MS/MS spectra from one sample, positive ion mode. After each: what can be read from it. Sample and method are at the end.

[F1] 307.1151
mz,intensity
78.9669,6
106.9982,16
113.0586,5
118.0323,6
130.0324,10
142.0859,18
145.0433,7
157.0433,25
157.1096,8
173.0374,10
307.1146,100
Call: Ranked ion formulas (unconfirmed): C12H23N2O3S2+, score 0.17. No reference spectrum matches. Observed at 253 s.

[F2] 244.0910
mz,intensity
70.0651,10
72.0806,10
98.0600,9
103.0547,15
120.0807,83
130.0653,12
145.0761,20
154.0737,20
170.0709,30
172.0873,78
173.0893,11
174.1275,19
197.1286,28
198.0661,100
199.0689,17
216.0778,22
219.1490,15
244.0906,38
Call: Tentatively lumichrome, Cc1cc2nc3[nH]c(=O)[nH]c(=O)c3nc2cc1C or a related isomer (C12H10N4O2, [M+H]+). The selected precursor is its M+1 isotope peak. Confidence 0.63. Observed at 277 s.

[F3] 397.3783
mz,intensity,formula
86.0961,51,C5H12N+
95.0847,5,C7H11+
397.3777,100,C24H49N2O2+ precursor
Call: Ion C24H49N2O2+, likely [M+H]+ of C24H48N2O2; structure open. Confidence 0.87. Observed at 694 s.

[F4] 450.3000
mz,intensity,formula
81.0699,15,C6H9+
93.0697,7,C7H9+
105.0696,8,C8H9+
106.0652,31,C7H8N+
107.0854,9,C8H11+
118.0648,8,C8H8N+
121.1014,8,C9H13+
133.1011,8,C10H13+
134.0597,100,C8H8NO+
135.0623,8,
147.1160,9,C11H15+
148.0753,8,C9H10NO+
150.0547,77,C8H8NO2+
188.1065,8,C12H14NO+
268.1707,7,C18H22NO+
432.2888,38,C29H38NO2+
433.2923,9,
450.2999,55,C29H40NO3+ precursor
Call: Best ion formula, uncertain: C29H40NO3+. Confidence 0.70. Observed at 751 s.

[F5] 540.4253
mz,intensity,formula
81.0697,14,C6H9+
84.0808,11,C5H10N+
95.0854,4,C7H11+
102.0912,55,C5H12NO+
103.0944,3,
123.1166,45,C9H15+
124.1198,4,
128.1065,4,C7H14NO+
283.2630,86,C18H35O2+
284.2667,14,
340.3209,84,C21H42NO2+
341.3239,15,
366.3363,4,C23H44NO2+
540.4241,100,C31H58NO6+ precursor
Call: Ion C31H58NO6+, likely [M+H]+ of C31H57NO6; structure open. Likely class: Fatty Acyls. Confidence 0.79. Observed at 794 s.
Candidates for C31H57NO6 [M+H]+, with the chance of each: CCCCCCCCCCCCCCCC(=O)OCCN1C(C)(C)CC(OC(=O)CCC(=O)O)CC1(C)C (in silico) 0.23; not listed 0.77

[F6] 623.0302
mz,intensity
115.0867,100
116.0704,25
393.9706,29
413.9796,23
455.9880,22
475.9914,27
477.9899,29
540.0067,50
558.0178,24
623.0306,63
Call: Fragments with one fitting formula: 116.0704 C5H10NO2+, 115.0867 C5H11N2O+. No confident formula. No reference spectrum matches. Observed at 981 s.

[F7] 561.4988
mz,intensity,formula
149.1074,100,C9H13N2+
150.1104,9,
541.4740,4,
542.4766,3,
543.4880,94,C35H63N2O2+
544.4911,31,
545.4948,6,
559.4813,3,
561.4977,85,C35H65N2O3+ precursor
Call: Best ion formula, uncertain: C35H65N2O3+. Confidence 0.64. Observed at 991 s.

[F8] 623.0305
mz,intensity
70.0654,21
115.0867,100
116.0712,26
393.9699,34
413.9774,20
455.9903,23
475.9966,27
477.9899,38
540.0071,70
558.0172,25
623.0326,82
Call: Fragments with one fitting formula: 116.0712 C5H10NO2+, 115.0867 C5H11N2O+, 70.0654 C4H8N+. Commonly read as 70.0654 (proline immonium), though other structures fit. No confident formula. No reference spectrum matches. Observed at 1014 s.

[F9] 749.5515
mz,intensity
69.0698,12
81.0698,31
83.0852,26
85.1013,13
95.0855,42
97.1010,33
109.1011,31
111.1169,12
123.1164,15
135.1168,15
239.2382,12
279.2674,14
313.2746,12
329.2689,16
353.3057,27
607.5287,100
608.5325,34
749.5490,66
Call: Fragments with one fitting formula: 135.1168 C10H15+, 111.1169 C8H15+, 109.1011 C8H13+, 97.1010 C7H13+, 95.0855 C7H11+, 85.1013 C6H13+, 83.0852 C6H11+, 81.0698 C6H9+, 69.0698 C5H9+. Ranked ion formulas (unconfirmed): C44H77O9+, score 0.09. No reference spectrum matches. Observed at 1068 s.

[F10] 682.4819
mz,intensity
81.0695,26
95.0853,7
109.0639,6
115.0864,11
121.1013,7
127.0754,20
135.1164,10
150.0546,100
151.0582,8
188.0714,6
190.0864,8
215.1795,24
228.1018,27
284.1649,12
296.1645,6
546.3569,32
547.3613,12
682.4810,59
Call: Fragments with one fitting formula: 121.1013 C9H13+, 115.0864 C5H11N2O+, 95.0853 C7H11+. Ranked ion formulas (unconfirmed): C45H64NO4+, score 0.13. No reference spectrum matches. Observed at 1128 s.

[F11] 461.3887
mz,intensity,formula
94.0647,36,C6H8N+
95.0620,6,
96.0805,45,C6H10N+
109.0755,6,C6H9N2+
133.1011,8,C10H13+
135.1170,4,
147.1165,5,C11H15+
149.1322,6,C11H17+
189.1384,90,C12H17N2+
189.1631,100,C14H21+
190.1415,9,
190.1669,13,
215.1792,49,C16H23+
216.1823,7,
230.1902,4,C16H24N+
325.2639,46,C22H33N2+
326.2669,10,
461.3892,74,C32H49N2+ precursor
Call: Best ion formula, uncertain: C32H49N2+. Confidence 0.79. Observed at 1170 s.

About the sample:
Sample origin: Burkholderia
Acquired on: impact
Extract: ethyl acetate
Strain: Burkholderia multivorans ATCC 17616
Medium: LB
Time: 48 h
Dataset: Burkholderia trimethoprim LB
Repository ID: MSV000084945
